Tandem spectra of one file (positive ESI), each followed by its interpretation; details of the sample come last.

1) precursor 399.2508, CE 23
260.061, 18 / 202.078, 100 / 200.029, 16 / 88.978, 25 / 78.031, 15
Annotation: Ion formula C18H40O7P+; adduct and structure open. This scan alone may not settle the call. The spectrum may be mixed. It comes off at 234 s.

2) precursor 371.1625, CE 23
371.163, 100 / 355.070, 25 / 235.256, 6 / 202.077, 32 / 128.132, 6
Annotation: Reads as siloxane background ion. This scan alone may not settle the call. The spectrum may be mixed. It comes off at 234 s.

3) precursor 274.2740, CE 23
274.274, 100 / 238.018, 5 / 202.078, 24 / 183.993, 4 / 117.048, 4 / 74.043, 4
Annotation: Tentative composition C16H36NO2+. It comes off at 234 s.

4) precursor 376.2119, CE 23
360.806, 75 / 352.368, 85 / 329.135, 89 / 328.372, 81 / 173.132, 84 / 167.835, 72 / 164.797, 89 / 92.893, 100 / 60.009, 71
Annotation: Tentative composition C21H30NO5+. This scan alone may not settle the call. Some main peaks are unassigned, so the spectrum may be mixed. It comes off at 239 s.

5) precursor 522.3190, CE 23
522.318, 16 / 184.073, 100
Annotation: Tentative composition C25H49NO8P+. Likely class: Glycerophospholipids. It comes off at 240 s.
Peak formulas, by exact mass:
  522.318 C25H49NO8P+ (precursor)
  184.073 C5H15NO4P+

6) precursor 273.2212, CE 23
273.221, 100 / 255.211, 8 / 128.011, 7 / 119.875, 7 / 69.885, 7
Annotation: Ion formula C19H29O+; adduct and structure open. It comes off at 241 s.

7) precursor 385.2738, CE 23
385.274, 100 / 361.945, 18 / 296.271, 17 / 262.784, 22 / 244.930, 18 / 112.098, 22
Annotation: Tentative composition C25H37O3+. This scan alone may not settle the call. It comes off at 241 s.

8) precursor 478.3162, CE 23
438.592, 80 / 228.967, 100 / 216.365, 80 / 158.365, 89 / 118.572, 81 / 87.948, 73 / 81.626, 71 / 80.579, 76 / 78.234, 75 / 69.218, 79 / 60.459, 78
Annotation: Tentative composition C27H44NO6+. This scan alone may not settle the call. Some main peaks are unassigned, so the spectrum may be mixed. It comes off at 242 s.

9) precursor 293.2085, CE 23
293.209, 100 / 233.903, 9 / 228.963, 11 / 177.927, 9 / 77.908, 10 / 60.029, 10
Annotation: Tentative composition C16H30NaO3+. This ion alone may not settle the call. It comes off at 245 s.

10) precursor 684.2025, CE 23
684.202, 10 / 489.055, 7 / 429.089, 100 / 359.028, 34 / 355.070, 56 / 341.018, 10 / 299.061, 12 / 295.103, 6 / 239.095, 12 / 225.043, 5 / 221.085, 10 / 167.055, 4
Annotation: Reads as siloxane background ion. It comes off at 246 s.

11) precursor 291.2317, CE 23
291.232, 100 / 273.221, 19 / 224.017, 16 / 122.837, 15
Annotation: Ion formula C19H31O2+; adduct and structure open. It comes off at 247 s.

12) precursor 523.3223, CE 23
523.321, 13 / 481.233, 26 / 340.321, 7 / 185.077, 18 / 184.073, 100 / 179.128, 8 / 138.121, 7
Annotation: Tentative composition C25H49NO8P+. Likely class: Glycerophospholipids. The selected precursor is its M+1 isotope peak. It comes off at 247 s.

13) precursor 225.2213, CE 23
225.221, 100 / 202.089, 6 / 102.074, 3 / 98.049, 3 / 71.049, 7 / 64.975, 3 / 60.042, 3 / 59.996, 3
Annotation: Tentative composition C15H29O+. This scan alone may not settle the call. The spectrum may be mixed. It comes off at 248 s.

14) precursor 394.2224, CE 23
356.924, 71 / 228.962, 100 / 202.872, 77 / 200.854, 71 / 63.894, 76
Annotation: Tentative composition C21H32NO6+. This ion alone may not settle the call. Some main peaks are unassigned, so the spectrum may be mixed. It comes off at 249 s.

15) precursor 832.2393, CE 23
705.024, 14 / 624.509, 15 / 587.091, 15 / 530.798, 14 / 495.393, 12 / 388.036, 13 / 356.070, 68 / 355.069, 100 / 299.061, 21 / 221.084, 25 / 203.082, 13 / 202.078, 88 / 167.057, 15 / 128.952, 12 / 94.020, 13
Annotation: Reads as siloxane background ion. This scan alone may not settle the call. It comes off at 249 s.

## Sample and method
Species: Homo sapiens
Mass spectrometer: Thermo Orbitrap Exploris 240
Run details: material: cultured fibroblast cells; treatment: mock infection; strain: HFF-hTERT fibroblasts; time: 48 hours post infection; infection status: Uninfected; chromatography: Reversed phase; Phenomenex Kinetex C18 (100 x 2.1mm,2.6um)
Data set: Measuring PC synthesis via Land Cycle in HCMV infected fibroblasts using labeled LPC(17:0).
